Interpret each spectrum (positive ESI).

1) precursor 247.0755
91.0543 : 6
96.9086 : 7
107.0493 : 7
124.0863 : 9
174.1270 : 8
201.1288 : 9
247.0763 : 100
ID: Ion formula probably C17H11O2+. Possibly formed in the source. It comes off at 3.2 min.

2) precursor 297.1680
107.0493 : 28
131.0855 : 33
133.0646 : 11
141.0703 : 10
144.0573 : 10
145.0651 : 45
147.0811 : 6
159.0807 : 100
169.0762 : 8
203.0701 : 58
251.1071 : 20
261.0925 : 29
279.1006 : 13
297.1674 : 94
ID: Low-mass fragments fit 141.0703 C11H9+, 133.0646 C9H9O+, 131.0855 C10H11+, 107.0493 C7H7O+. It comes off at 3.1 min.

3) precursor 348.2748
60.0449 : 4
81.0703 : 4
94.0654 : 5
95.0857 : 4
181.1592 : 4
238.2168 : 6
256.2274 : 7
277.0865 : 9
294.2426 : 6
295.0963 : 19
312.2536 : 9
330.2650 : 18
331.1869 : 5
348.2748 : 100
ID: C18H38NO5+; most likely C18H37NO5 as [M+H]+. No structure assigned. Confidence 0.96. It comes off at 3.2 min.
Structure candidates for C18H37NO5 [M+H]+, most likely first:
18% OCCCCCCCCCCCCC(O)C1NC(CO)C(O)C1O
13% Broussonetine M, OCCCC(O)CCCCCCCCCC1NC(CO)C(O)C1O
8% OCCCCC(O)CCCCCCCCC1NC(CO)C(O)C1O
61% something else
Peak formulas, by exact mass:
348.2748 C18H38NO5+ precursor
330.2650 C18H36NO4+
312.2536 C18H34NO3+
294.2426 C18H32NO2+
256.2274 C15H30NO2+
238.2168 C15H28NO+
181.1592 C12H21O+
95.0857 C7H11+
94.0654 C6H8N+
81.0703 C6H9+
60.0449 C2H6NO+

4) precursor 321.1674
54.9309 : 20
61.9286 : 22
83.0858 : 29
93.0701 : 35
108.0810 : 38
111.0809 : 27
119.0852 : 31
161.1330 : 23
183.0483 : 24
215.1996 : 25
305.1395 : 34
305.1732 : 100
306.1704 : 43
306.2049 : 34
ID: Ion formula probably C16H26NaO5+. Some main peaks are unassigned, so the spectrum may be mixed. It comes off at 3.4 min.

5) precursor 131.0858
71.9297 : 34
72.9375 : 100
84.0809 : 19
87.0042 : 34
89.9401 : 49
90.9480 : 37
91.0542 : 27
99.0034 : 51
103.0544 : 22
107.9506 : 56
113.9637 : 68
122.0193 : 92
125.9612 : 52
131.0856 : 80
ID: Neutral losses: C2H4 to 103.0544. Low-mass fragments fit 103.0544 C8H7+, 91.0542 C7H7+. It comes off at 3.1 min.

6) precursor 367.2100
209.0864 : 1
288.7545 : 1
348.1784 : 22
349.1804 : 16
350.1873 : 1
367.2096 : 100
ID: Ion formula probably C18H32NaO6+. A better scan would help confirm this. It comes off at 3.4 min.

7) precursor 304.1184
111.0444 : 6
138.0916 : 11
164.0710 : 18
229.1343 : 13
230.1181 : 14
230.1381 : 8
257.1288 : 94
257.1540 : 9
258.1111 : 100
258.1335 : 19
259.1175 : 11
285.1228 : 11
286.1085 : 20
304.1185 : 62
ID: Neutral losses: H2O to 286.1085, C2H2O3 to 230.1181. Low-mass fragments fit 138.0916 C8H12NO+, 111.0444 C6H7O2+. It comes off at 3.3 min.

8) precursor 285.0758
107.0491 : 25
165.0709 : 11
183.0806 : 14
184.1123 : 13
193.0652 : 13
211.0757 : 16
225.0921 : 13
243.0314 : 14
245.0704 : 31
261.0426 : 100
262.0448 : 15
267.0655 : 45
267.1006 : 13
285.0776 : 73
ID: Composition C16H13O5+; not identified further. A better scan would help confirm this. It comes off at 3.2 min.

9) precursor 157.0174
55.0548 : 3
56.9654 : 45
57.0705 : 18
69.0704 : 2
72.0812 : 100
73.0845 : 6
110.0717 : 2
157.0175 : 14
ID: Reads as inorganic or metal-containing ion. A better scan would help confirm this. Confidence 0.78. It comes off at 3.2 min.

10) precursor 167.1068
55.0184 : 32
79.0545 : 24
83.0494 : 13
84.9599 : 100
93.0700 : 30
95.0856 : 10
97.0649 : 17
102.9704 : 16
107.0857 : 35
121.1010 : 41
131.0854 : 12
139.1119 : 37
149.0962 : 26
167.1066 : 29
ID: Composition C10H15O2+; not identified further. Confidence 1.00. It comes off at 3.0 min.
Peak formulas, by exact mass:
167.1066 C10H15O2+ precursor
149.0962 C10H13O+
139.1119 C9H15O+
131.0854 C10H11+
121.1010 C9H13+
107.0857 C8H11+
97.0649 C6H9O+
95.0856 C7H11+
93.0700 C7H9+
83.0494 C5H7O+
79.0545 C6H7+
55.0184 C3H3O+

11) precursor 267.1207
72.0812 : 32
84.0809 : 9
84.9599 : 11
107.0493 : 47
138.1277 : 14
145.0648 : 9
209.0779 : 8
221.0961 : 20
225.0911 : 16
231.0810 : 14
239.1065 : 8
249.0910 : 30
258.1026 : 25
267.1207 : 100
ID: Low-mass fragments fit 84.0809 C5H10N+, 72.0812 C4H10N+. It comes off at 3.3 min.

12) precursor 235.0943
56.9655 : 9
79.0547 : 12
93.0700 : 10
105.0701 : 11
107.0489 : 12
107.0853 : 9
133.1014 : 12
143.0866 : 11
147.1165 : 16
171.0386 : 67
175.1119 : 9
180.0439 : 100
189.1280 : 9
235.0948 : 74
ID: Ion formula probably C11H16NaO4+. This ion alone may not settle the call. It comes off at 3.2 min.

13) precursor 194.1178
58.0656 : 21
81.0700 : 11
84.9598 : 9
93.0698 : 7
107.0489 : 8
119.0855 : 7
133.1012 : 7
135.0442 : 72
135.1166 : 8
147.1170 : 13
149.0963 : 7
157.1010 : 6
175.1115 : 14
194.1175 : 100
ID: C11H16NO2+; most likely C11H15NO2 as [M+H]+. No structure assigned. Confidence 0.84. It comes off at 3.1 min.
Structure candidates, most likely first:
7% (4-carboxyphenyl)methyl-trimethylazanium, C[N+](C)(C)Cc1ccc(C(=O)O)cc1 as [M]+
5% 4-[(propan-2-ylamino)methyl]benzoic acid, CC(C)NCc1ccc(C(=O)O)cc1 as [M+H]+
88% something else
Peak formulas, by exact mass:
194.1175 C11H16NO2+ precursor
149.0963 C10H13O+
135.1166 C10H15+
135.0442 C8H7O2+
133.1012 C10H13+
119.0855 C9H11+
107.0489 C7H7O+
93.0698 C7H9+
81.0700 C6H9+
58.0656 C3H8N+

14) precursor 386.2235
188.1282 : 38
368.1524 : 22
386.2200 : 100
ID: Ion formula probably C25H28N3O+. A better scan would help confirm this. It comes off at 3.1 min.

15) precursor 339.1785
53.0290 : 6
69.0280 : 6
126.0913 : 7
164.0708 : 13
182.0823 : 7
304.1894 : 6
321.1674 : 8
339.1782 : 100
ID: Ion formula probably C16H28NaO6+. A better scan would help confirm this. It comes off at 3.4 min.

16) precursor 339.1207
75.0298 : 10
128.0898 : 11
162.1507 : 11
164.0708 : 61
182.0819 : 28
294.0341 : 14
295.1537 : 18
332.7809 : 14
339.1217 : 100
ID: Ion formula probably C18H20NaO5+. A better scan would help confirm this. It comes off at 3.3 min.

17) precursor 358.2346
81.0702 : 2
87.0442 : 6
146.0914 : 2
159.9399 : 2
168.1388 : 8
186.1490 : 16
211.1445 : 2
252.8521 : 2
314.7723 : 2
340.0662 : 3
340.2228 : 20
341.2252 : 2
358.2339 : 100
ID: Ion formula probably C17H32N3O5+. A better scan would help confirm this. Confidence 0.79. It comes off at 3.3 min.
Peak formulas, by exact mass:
358.2339 C17H32N3O5+ precursor
340.2228 C17H30N3O4+
211.1445 C11H19N2O2+
186.1490 C10H20NO2+
168.1388 C10H18NO+
87.0442 C4H7O2+
81.0702 C6H9+

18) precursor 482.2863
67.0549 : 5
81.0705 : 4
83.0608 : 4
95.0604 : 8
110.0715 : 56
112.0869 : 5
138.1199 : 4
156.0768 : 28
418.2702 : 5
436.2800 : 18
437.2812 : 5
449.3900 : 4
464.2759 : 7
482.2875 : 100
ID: C24H40N3O7+; most likely C24H39N3O7 as [M+H]+. No structure assigned. Class: Carboxylic acids and derivatives. Confidence 0.87. It comes off at 3.3 min.
Peak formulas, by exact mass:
482.2875 C24H40N3O7+ precursor
464.2759 C24H38N3O6+
436.2800 C23H38N3O5+
418.2702 C23H36N3O4+
156.0768 C6H10N3O2+
112.0869 C5H10N3+
110.0715 C5H8N3+
95.0604 C5H7N2+
83.0608 C4H7N2+
81.0705 C6H9+
67.0549 C5H7+

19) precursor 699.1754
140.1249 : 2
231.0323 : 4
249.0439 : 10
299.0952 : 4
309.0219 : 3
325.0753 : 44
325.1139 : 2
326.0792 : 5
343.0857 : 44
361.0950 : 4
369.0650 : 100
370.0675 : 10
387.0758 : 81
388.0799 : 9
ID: Formula candidates: C34H35O14S+ (86% of fragment height). If right, neutral C34H34O14S, [M+H]+. Under C34H35O14S+: assigned ions: 387.0758 C16H19O9S+, 369.0650 C16H17O8S+, 343.0857 C15H19O7S+, 325.0753 C15H17O6S+, 249.0439 C9H13O6S+, 231.0323 C9H11O5S+. It comes off at 3.4 min.

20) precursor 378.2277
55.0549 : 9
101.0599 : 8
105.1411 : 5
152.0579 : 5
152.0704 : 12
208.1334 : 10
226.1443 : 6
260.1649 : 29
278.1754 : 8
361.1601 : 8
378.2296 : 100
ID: C21H32NO5+; most likely C21H31NO5 as [M+H]+. No structure assigned. A better scan would help confirm this. Confidence 0.72. It comes off at 3.1 min.
Peak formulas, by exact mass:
378.2296 C21H32NO5+ precursor
278.1754 C16H24NO3+
260.1649 C16H22NO2+
226.1443 C12H20NO3+
208.1334 C12H18NO2+
152.0704 C8H10NO2+
101.0599 C5H9O2+
55.0549 C4H7+

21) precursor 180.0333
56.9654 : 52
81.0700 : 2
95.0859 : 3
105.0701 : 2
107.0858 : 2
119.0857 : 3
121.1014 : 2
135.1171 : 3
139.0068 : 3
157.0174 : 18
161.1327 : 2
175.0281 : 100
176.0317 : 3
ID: Likely calcium adduct ion: CaC7H10NO2+. Confidence 0.60. It comes off at 3.2 min.

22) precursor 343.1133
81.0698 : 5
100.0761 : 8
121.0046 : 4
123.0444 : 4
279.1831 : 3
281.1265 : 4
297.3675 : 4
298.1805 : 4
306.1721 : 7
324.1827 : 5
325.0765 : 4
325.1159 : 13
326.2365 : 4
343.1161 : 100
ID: Low-mass fragments fit 123.0444 C7H7O2+, 100.0761 C5H10NO+, 81.0698 C6H9+. It comes off at 3.3 min.

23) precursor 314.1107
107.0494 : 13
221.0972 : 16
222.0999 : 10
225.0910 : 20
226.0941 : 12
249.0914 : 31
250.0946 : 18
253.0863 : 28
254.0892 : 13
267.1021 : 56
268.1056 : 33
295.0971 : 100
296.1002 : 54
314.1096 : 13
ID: Ion formula probably C18H17O5+. The selected precursor is its M+1 isotope peak. Confidence 0.75. It comes off at 3.4 min.

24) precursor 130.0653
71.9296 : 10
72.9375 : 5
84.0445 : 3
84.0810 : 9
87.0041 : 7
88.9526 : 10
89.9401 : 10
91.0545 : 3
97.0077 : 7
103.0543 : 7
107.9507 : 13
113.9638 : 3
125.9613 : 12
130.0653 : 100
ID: Ion formula probably C9H8N+. It comes off at 3.1 min.

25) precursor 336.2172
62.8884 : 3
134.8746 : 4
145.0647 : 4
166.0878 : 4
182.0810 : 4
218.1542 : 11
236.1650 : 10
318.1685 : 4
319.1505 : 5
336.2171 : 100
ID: Ion formula probably C19H30NO4+. Confidence 0.85. It comes off at 3.2 min.
Structure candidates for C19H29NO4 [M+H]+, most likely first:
20% CC(C)(C)OC(=O)NC(CC(=O)O)Cc1ccc(C(C)(C)C)cc1
7% CC(C)(C)OC(=O)N(CCCC(=O)O)C1=C2CCC3CC(C1)CC23
3% COc1cc(C(O)C2CCCCN2C(=O)OC(C)(C)C)ccc1C
70% something else
Peak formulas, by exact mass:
336.2171 C19H30NO4+ precursor
236.1650 C14H22NO2+
218.1542 C14H20NO+
182.0810 C9H12NO3+
145.0647 C10H9O+

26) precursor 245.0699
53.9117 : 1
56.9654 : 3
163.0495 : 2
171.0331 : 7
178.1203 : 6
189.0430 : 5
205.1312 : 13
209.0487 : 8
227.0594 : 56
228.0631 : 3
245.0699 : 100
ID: Reads as metal adduct ion. Confidence 0.92. It comes off at 3.2 min.

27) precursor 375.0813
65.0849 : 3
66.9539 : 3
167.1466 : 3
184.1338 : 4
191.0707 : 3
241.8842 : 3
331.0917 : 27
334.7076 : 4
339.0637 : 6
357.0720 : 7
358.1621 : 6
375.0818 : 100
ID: Neutral losses: H2O to 357.0720, CO2 to 331.0917. It comes off at 3.4 min.

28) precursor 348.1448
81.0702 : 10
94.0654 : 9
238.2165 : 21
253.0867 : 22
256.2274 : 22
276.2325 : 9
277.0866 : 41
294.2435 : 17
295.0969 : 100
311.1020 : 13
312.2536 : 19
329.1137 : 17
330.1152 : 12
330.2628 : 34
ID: C18H22NO6+; most likely C18H18O6 as [M+NH4]+. No structure assigned. Confidence 0.83. It comes off at 3.2 min.
Structure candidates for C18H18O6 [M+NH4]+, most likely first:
11% O=C(O)CCc1ccc(O)c(-c2cc(CCC(=O)O)ccc2O)c1
89% something else
Peak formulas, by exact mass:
295.0969 C18H15O4+
277.0866 C18H13O3+
253.0867 C16H13O3+
81.0702 C6H9+

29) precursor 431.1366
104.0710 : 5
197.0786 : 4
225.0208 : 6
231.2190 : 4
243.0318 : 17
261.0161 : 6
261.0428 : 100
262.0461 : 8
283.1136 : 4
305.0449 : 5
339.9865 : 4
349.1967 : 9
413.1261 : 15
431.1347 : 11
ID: Neutral losses: H2O to 413.1261. Low-mass fragments fit 104.0710 C4H10NO2+. Formula candidates: C18H24N4NaO5S+ (73% of fragment height). It comes off at 3.2 min.

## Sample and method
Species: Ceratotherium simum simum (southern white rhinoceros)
MS platform: Q Exactive
Extract: methanol-water (1:1)
Sex: female
Latitude and longitude as deposited: 32.88 N, 117.23 W
Setting: zoo
Material: feces
Health: healthy
Method: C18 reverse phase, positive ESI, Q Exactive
Data set: SD Zoo - Rhino fecal samples 2019
